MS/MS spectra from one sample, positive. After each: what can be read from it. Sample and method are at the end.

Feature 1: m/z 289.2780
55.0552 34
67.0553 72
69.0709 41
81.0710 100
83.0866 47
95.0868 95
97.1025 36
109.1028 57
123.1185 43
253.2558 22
Mass differences fit 2 H2O to 253.2558. By mass alone: 83.0866 C6H11+, 81.0710 C6H9+, 69.0709 C5H9+, 67.0553 C5H7+, 55.0552 C4H7+. Eluted at 388 s.

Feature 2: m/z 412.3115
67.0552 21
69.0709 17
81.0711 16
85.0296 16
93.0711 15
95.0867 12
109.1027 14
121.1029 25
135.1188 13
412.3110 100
By mass alone: 95.0867 C7H11+, 93.0711 C7H9+, 85.0296 C4H5O2+, 81.0711 C6H9+, 69.0709 C5H9+, 67.0552 C5H7+. Eluted at 387 s.

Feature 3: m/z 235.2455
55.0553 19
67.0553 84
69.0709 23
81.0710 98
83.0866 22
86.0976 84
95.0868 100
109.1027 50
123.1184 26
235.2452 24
Unassigned. Eluted at 386 s.

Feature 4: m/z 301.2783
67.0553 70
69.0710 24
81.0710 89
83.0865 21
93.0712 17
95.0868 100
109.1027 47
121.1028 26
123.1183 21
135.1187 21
By mass alone: 95.0868 C7H11+, 93.0712 C7H9+, 83.0865 C6H11+, 81.0710 C6H9+, 69.0710 C5H9+, 67.0553 C5H7+. Eluted at 391 s.

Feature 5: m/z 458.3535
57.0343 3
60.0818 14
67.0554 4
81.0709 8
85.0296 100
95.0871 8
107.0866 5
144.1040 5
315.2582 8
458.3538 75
By mass alone: 85.0296 C4H5O2+, 81.0709 C6H9+, 60.0818 C3H10N+. Commonly read as 85.0296 (the acylcarnitine marker), though other structures fit. Eluted at 376 s.

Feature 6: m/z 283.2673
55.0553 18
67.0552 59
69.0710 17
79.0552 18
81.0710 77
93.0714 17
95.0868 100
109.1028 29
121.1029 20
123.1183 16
By mass alone: 81.0710 C6H9+, 79.0552 C6H7+, 69.0710 C5H9+, 67.0552 C5H7+, 55.0553 C4H7+. Eluted at 386 s.

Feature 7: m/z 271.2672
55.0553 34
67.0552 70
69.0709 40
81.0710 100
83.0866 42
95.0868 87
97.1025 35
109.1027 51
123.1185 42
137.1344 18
By mass alone: 69.0709 C5H9+, 67.0552 C5H7+, 55.0553 C4H7+. Eluted at 385 s.

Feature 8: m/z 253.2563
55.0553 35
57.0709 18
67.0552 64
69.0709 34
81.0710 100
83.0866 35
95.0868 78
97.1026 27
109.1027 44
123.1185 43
Unknown. Eluted at 385 s.

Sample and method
Sample origin: Mus musculus
Mass spectrometer: Q Exactive
Project: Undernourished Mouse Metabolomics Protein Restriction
